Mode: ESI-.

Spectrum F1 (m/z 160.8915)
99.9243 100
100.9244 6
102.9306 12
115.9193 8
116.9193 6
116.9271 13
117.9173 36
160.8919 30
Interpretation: Reads as inorganic or metal-containing ion. (p = 0.80) The spectrum may be mixed. RT 32.9 min. CE 21.5.

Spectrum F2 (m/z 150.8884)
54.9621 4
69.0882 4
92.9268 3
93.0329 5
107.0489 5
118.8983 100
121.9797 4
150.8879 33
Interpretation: Reads as inorganic or metal-containing ion. This scan alone may not settle the call. (p = 0.78). RT 33.2 min. CE 21.5.

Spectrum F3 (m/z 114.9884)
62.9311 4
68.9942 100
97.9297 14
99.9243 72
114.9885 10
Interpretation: Reads as inorganic or metal-containing ion. This scan alone may not settle the call. (p = 0.78) The spectrum may be mixed. RT 34.5 min. CE 21.5.

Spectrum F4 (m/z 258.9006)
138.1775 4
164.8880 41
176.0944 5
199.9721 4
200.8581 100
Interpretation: Reads as inorganic or metal-containing ion. (p = 0.65). RT 33.7 min. CE 21.5.

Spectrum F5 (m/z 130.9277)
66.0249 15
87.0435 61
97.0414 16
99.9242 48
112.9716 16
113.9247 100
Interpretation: Reads as inorganic or metal-containing ion. (p = 0.80) The spectrum may be mixed. RT 34.9 min. CE 21.5.

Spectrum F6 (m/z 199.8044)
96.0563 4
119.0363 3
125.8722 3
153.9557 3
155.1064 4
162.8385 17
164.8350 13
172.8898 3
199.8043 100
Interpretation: Reads as inorganic or metal-containing ion. This scan alone may not settle the call. (p = 0.78). RT 33.5 min. CE 21.5.

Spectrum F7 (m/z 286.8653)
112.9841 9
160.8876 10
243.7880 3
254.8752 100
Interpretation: Reads as inorganic or metal-containing ion. This scan alone may not settle the call. (p = 0.78). RT 34.6 min. CE 21.5.

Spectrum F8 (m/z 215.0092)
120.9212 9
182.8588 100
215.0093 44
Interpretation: Reads as inorganic or metal-containing ion. (p = 0.65) The spectrum may be mixed. RT 34.8 min. CE 21.5.

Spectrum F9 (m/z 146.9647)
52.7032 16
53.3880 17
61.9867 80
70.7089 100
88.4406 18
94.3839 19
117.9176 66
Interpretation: Reads as inorganic or metal-containing ion. This scan alone may not settle the call. (p = 0.78) The spectrum may be mixed. RT 33.0 min. CE 21.5.

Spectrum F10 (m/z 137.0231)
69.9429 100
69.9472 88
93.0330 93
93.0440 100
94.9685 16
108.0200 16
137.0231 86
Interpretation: Neutral losses: CO2 to 93.0330. The spectrum may be mixed. RT 33.3 min. CE 21.5.

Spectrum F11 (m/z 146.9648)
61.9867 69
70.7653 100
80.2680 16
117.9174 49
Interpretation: Reads as inorganic or metal-containing ion. This scan alone may not settle the call. (p = 0.78) The spectrum may be mixed. RT 34.0 min. CE 21.5.

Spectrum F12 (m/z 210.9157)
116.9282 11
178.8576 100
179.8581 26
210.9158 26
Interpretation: Reads as inorganic or metal-containing ion. (p = 0.80) The spectrum may be mixed. RT 33.7 min. CE 21.5.

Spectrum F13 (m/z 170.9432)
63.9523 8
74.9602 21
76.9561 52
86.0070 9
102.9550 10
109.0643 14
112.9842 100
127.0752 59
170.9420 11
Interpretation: Reads as inorganic or metal-containing ion. (p = 0.80) The spectrum may be mixed. RT 33.2 min. CE 21.5.

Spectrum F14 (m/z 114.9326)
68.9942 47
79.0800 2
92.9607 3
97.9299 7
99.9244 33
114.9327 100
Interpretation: Reads as inorganic or metal-containing ion. This scan alone may not settle the call. (p = 0.78) The spectrum may be mixed. RT 33.9 min. CE 21.5.

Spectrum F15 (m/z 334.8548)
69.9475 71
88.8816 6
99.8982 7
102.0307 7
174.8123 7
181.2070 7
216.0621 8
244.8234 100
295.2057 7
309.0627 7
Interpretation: Reads as inorganic or metal-containing ion. (p = 0.65). RT 35.0 min. CE 21.5.

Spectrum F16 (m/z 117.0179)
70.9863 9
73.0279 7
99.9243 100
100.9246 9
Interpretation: Reads as inorganic or metal-containing ion. This scan alone may not settle the call. (p = 0.78) The spectrum may be mixed. RT 34.0 min. CE 21.5.

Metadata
Source: Solanum lycopersicum
Mass spectrometer: Thermo Q Exactive Plus Orbitrap
Preparation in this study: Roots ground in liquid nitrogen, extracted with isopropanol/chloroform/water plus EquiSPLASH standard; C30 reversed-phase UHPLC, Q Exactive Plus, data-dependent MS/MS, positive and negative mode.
Run details: strain: Moneymaker; extract: isopropanol/chloroform/methanol lipid extraction; material: roots; treatment: hypoxia (48 h waterlogging); method: C30 reversed phase, negative mode
Data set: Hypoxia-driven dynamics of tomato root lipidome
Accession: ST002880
